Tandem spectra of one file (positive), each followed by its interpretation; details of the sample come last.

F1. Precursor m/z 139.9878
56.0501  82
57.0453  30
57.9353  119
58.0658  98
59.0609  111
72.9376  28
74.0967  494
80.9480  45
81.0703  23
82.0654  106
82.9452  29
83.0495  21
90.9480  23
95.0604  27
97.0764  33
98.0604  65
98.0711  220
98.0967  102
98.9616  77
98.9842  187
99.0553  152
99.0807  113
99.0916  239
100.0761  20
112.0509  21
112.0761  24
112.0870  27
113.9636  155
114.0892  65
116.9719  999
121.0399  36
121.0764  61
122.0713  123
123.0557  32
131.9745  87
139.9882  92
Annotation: Reads as nickel adduct ion (NiC4H6N2+). Estimated probability 0.60. RT = 5.4 min

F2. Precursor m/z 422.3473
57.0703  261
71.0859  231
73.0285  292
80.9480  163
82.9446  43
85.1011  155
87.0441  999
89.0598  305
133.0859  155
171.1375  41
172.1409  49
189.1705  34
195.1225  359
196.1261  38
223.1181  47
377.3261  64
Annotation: Tentatively 2-[2-[2-(2-dodecoxyethoxy)ethoxy]ethoxy]ethyl acetate, CCCCCCCCCCCCOCCOCCOCCOCCOC(C)=O or a related isomer (C22H44O6, [M+NH4]+). Estimated probability 0.50. RT = 5.4 min.
Assigned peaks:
  377.3261: C21H45O5+
  223.1181: C9H19O6+
  195.1225: C8H19O5+
  171.1375: C10H19O2+
  87.0441: C4H7O2+
  85.1011: C6H13+
  73.0285: C3H5O2+
  71.0859: C5H11+
  57.0703: C4H9+
Possible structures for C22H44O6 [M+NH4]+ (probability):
  2-[2-[2-(2-dodecoxyethoxy)ethoxy]ethoxy]ethyl acetate, CCCCCCCCCCCCOCCOCCOCCOCCOC(C)=O (0.40)
  CCCCCCCCCCCCOCCOCCOCCOCCOCC=O (0.05)
  not listed (0.55)

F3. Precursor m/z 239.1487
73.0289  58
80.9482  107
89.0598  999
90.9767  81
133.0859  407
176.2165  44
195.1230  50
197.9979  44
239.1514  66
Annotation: Likely pentaethylene glycol, OCCOCCOCCOCCOCCO (C10H22O6, [M+H]+). Class: Organooxygen compounds. Estimated probability 0.74. RT = 5.4 min.
Assigned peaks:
  239.1514: precursor
  195.1230: C8H19O5+
  133.0859: C6H13O3+ (*CCOCCOCCO)
  89.0598: C4H9O2+ (*CCOCCO)
  73.0289: C3H5O2+
Possible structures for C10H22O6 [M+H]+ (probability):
  pentaethylene glycol, OCCOCCOCCOCCOCCO (0.74)
  not listed (0.26)

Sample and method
Source given for the study: environmental samples
MS platform: Q Exactive
Preparation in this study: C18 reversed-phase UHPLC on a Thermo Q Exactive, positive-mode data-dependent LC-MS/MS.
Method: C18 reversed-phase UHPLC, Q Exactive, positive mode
Project: EMP 500 Metabolomics
MassIVE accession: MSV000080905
